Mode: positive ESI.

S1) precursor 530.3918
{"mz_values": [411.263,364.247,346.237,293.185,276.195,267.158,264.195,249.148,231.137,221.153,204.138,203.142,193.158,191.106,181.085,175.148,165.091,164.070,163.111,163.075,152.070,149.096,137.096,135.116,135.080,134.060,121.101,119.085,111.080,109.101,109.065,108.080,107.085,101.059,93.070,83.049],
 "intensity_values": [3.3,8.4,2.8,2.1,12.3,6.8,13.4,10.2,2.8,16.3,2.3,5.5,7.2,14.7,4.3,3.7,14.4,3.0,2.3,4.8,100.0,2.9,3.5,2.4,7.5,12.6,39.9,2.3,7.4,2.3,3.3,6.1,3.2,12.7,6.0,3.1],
 "assignment": ["","C21H34NO4+","","","C17H26NO2+","C15H23O4+","C16H26NO2+","C15H21O3+","","C14H21O2+","","C14H19O+","C13H21O+","C12H15O2+","C10H13O3+","","C10H13O2+","","","C10H11O2+","C8H10NO2+","","","","C9H11O+","C8H8NO+","C9H13+","","C7H11O+","","","C7H10N+","","C5H9O2+","C7H9+",""]}
Assignment: Tentative composition C31H52N3O4+. A better scan would help confirm this. (p = 0.75). RT = 390 s

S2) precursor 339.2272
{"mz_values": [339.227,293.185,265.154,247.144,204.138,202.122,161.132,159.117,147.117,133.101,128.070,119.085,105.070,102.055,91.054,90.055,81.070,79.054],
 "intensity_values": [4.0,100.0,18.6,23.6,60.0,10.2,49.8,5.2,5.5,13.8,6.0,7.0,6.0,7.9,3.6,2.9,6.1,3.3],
 "assignment": ["C18H31N2O4+ (precursor)","C16H25N2O3+ (loss of C2H6O)","C14H21N2O3+ (loss of C4H10O)","","C13H18NO+","","C12H17+","C12H15+","C11H15+","C10H13+","C6H10NO2+","C9H11+","C8H9+","C4H8NO2+","","","C6H9+",""]}
Assignment: C18H31N2O4+; most likely C18H30N2O4 as [M+H]+. No structure assigned. (p = 0.72). RT = 373 s

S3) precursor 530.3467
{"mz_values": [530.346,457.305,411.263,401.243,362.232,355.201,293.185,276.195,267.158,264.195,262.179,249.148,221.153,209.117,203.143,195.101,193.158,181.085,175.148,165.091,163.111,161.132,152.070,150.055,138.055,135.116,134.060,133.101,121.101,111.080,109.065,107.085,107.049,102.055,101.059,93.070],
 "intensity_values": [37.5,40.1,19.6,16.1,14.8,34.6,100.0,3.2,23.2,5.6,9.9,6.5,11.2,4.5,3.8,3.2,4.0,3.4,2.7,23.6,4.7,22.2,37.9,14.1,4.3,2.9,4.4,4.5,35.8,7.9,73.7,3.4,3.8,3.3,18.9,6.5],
 "assignment": ["C31H48NO6+ (precursor)","","","","C21H32NO4+","","","","C15H23O4+","C16H26NO2+","C16H24NO2+","C15H21O3+","C14H21O2+","C12H17O3+","","","","","","C10H13O2+","C11H15O+","C12H17+","C8H10NO2+","C8H8NO2+","C7H8NO2+","","C8H8NO+","C10H13+","C9H13+","C7H11O+","C7H9O+","","","","C5H9O2+","C7H9+"]}
Assignment: C31H48NO6+; most likely C31H47NO6 as [M+H]+. No structure assigned. A better scan would help confirm this. (p = 0.70). RT = 378 s

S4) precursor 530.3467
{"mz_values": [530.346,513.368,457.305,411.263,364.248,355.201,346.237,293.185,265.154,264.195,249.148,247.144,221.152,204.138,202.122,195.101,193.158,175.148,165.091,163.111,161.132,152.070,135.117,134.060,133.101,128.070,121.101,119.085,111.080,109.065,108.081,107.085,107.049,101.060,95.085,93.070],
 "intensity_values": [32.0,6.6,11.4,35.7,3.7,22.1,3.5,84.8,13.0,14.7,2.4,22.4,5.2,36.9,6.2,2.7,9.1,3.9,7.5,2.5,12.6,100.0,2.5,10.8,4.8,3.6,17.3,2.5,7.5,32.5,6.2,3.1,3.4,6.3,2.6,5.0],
 "assignment": ["C31H48NO6+ (precursor)","","","","","","","","","C16H26NO2+","","","C14H21O2+","C13H18NO+","C13H16NO+","","C13H21O+","","C10H13O2+","","C12H17+","C8H10NO2+","","C8H8NO+","C10H13+","","C9H13+","","C7H11O+","C7H9O+","C7H10N+","","","C5H9O2+","","C7H9+"]}
Assignment: C31H48NO6+; most likely C31H47NO6 as [M+H]+. No structure assigned. A better scan would help confirm this. (p = 0.78). RT = 385 s

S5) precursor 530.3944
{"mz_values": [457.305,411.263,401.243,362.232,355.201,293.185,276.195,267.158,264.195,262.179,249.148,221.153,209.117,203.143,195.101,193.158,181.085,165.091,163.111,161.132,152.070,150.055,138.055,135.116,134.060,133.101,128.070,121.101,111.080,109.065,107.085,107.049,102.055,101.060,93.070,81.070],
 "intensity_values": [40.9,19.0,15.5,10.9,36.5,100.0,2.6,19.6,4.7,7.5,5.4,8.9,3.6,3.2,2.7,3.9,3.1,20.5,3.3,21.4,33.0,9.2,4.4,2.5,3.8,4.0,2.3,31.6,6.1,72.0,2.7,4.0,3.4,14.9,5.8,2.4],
 "assignment": ["C27H41N2O4+ (loss of C4H11N)","","C23H33N2O4+","C21H32NO4+","","C16H25N2O3+","","C15H23O4+","C16H26NO2+","C16H24NO2+","C15H21O3+","C14H21O2+","","","","","","C10H13O2+","","C12H17+","C8H10NO2+","C8H8NO2+","C7H8NO2+","","","","","C9H13+","C7H11O+","C7H9O+","","C7H7O+","","C5H9O2+","C7H9+",""]}
Assignment: Tentative composition C31H52N3O4+. (p = 0.81). RT = 378 s

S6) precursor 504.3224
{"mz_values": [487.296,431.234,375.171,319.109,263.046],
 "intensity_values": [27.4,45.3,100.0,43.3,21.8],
 "assignment": ["C29H44O4P+ (loss of NH3)","C25H36O4P+ (loss of C4H11N)","C21H28O4P+","C17H20O4P+","C13H12O4P+"]}
Assignment: Tentatively CC(C)(C)c1cc2c(c(C(C)(C)C)c1)OP(=O)(O)Oc1c(cc(C(C)(C)C)cc1C(C)(C)C)C2 (C29H43O4P, [M+NH4]+). (p = 0.63). RT = 381 s.
Possible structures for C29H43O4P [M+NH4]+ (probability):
CC(C)(C)c1cc2c(c(C(C)(C)C)c1)OP(=O)(O)Oc1c(cc(C(C)(C)C)cc1C(C)(C)C)C2 (0.63)
none of these (0.37)

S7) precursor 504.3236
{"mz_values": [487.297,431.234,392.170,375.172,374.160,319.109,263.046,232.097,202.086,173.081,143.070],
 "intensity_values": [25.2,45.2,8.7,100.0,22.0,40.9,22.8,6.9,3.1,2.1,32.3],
 "assignment": ["C29H44O4P+ (loss of NH3)","C25H36O4P+ (loss of C4H11N)","","C21H28O4P+","","C17H20O4P+","C13H12O4P+","","","",""]}
Assignment: Tentatively CC(C)(C)c1cc2c(c(C(C)(C)C)c1)OP(=O)(O)Oc1c(cc(C(C)(C)C)cc1C(C)(C)C)C2 (C29H43O4P, [M+NH4]+). (p = 0.61). RT = 376 s.
Possible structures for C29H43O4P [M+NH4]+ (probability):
CC(C)(C)c1cc2c(c(C(C)(C)C)c1)OP(=O)(O)Oc1c(cc(C(C)(C)C)cc1C(C)(C)C)C2 (0.61)
none of these (0.39)

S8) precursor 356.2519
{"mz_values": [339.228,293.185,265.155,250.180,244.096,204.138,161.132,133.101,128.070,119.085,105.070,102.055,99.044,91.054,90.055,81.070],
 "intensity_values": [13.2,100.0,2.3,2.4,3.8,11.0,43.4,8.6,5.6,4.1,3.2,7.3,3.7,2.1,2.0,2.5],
 "assignment": ["C18H31N2O4+ (loss of NH3)","C16H25N2O3+ (loss of C2H9NO)","","","","","C12H17+","C10H13+","C6H10NO2+","C9H11+","","C4H8NO2+","","","",""]}
Assignment: C18H34N3O4+; most likely C18H30N2O4 as [M+NH4]+. No structure assigned. (p = 0.71). RT = 380 s

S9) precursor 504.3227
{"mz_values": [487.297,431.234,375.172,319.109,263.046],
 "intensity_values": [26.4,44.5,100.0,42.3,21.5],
 "assignment": ["C29H44O4P+ (loss of NH3)","C25H36O4P+ (loss of C4H11N)","C21H28O4P+","C17H20O4P+","C13H12O4P+"]}
Assignment: Tentatively CC(C)(C)c1cc2c(c(C(C)(C)C)c1)OP(=O)(O)Oc1c(cc(C(C)(C)C)cc1C(C)(C)C)C2 (C29H43O4P, [M+NH4]+). (p = 0.63). RT = 389 s.
Possible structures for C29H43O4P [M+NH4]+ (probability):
CC(C)(C)c1cc2c(c(C(C)(C)C)c1)OP(=O)(O)Oc1c(cc(C(C)(C)C)cc1C(C)(C)C)C2 (0.63)
none of these (0.37)

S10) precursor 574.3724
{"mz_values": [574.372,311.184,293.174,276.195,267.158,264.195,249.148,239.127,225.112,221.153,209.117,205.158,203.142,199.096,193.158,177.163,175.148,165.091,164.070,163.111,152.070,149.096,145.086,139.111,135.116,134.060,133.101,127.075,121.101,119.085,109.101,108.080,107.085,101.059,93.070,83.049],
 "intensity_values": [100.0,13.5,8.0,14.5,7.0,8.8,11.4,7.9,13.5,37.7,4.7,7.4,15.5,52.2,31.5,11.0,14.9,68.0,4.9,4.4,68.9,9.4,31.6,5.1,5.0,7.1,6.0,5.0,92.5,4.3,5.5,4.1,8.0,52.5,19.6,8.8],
 "assignment": ["C33H52NO7+ (precursor)","C17H27O5+","C17H25O4+","C17H26NO2+","C15H23O4+","C16H26NO2+","C15H21O3+","C13H19O4+","C12H17O4+","C14H21O2+","C12H17O3+","C14H21O+","C14H19O+","C10H15O4+","C13H21O+","C13H21+","C13H19+","C10H13O2+","C9H10NO2+","C11H15O+","C8H10NO2+","C10H13O+","C7H13O3+","C9H15O+","C10H15+","C8H8NO+","C10H13+","C7H11O2+","C9H13+","C9H11+","C8H13+","C7H10N+","C8H11+","C5H9O2+","C7H9+","C5H7O+"]}
Assignment: Tentative composition C33H52NO7+. (p = 0.78). RT = 371 s

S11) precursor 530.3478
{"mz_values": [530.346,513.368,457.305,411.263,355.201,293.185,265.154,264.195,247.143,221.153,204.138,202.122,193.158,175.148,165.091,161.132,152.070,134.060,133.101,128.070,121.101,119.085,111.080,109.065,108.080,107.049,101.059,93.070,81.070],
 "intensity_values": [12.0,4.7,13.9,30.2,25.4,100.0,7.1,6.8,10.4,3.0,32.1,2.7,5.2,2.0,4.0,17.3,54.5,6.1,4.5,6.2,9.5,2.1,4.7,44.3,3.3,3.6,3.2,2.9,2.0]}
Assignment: Tentative composition C31H48NO6+. A better scan would help confirm this. RT = 384 s

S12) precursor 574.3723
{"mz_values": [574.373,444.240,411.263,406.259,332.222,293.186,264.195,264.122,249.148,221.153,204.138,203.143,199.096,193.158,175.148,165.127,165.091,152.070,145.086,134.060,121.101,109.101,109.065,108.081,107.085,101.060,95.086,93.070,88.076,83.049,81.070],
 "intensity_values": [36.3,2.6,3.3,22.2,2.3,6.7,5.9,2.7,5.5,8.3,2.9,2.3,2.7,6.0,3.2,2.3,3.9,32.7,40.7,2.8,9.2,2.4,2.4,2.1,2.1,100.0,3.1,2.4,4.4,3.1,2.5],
 "assignment": ["C33H52NO7+ (precursor)","","","C23H36NO5+","","","C16H26NO2+","","C15H21O3+","C14H21O2+","","","","C13H21O+","","","","C8H10NO2+","C7H13O3+","","C9H13+","","","","","C5H9O2+","","","C4H10NO+","",""]}
Assignment: C33H52NO7+; most likely C33H51NO7 as [M+H]+. No structure assigned. (p = 0.76). RT = 384 s

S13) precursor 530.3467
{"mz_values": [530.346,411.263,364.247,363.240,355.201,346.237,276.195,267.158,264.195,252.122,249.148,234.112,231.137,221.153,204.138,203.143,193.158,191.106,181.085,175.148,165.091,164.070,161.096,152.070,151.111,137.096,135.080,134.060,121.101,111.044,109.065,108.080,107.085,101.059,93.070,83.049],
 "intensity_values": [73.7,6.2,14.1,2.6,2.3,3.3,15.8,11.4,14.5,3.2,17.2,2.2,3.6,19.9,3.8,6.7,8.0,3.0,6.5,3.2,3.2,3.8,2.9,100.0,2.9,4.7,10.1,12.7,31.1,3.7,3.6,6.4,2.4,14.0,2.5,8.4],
 "assignment": ["C31H48NO6+ (precursor)","","C21H34NO4+","","","","C17H26NO2+","C15H23O4+","C16H26NO2+","","C15H21O3+","","","C14H21O2+","","C14H19O+","C13H21O+","","C10H13O3+","","","","","C8H10NO2+","","C9H13O+","C9H11O+","C8H8NO+","C9H13+","","","C7H10N+","","C5H9O2+","","C5H7O+"]}
Assignment: C31H48NO6+; most likely C31H47NO6 as [M+H]+. No structure assigned. (p = 0.81). RT = 391 s

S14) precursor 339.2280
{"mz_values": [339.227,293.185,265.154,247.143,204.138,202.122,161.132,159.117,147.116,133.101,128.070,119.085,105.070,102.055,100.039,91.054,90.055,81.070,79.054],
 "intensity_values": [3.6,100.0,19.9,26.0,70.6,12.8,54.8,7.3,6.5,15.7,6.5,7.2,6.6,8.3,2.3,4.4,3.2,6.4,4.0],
 "assignment": ["C18H31N2O4+ (precursor)","C16H25N2O3+ (loss of C2H6O)","C14H21N2O3+ (loss of C4H10O)","","C13H18NO+","","C12H17+","C12H15+","C11H15+","C10H13+","C6H10NO2+","C9H11+","C8H9+","C4H8NO2+","","C7H7+","","C6H9+","C6H7+"]}
Assignment: C18H31N2O4+; most likely C18H30N2O4 as [M+H]+. No structure assigned. (p = 0.72). RT = 379 s

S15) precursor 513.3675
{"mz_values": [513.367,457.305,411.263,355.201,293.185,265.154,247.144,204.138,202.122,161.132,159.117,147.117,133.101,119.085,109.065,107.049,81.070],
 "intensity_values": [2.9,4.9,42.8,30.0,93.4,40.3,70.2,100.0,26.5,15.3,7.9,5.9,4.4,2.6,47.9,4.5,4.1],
 "assignment": ["C31H49N2O4+ (precursor)","C27H41N2O4+ (loss of C4H8)","C25H35N2O3+","C21H27N2O3+","C16H25N2O3+","C14H21N2O3+","C14H19N2O2+","C13H18NO+","C13H16NO+","C12H17+","C12H15+","C11H15+","C10H13+","","C7H9O+","C7H7O+","C6H9+"]}
Assignment: C31H49N2O4+; most likely C31H48N2O4 as [M+H]+. No structure assigned. (p = 0.87). RT = 386 s

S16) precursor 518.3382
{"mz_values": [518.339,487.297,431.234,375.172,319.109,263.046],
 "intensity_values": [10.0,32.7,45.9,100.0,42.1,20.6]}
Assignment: Precursor loses CH5N to 487.297. Formula candidates: C30H49NO4P+ (score 0.39, explains 97%). RT = 374 s

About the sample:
Organism or sample type: Homo sapiens
Mass spectrometer: Q Exactive
Preparation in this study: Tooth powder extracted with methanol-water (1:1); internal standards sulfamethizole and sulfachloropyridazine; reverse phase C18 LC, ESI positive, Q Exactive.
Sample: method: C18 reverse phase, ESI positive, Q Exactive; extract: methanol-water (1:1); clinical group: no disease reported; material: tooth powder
Project: phase2 1000 teeth
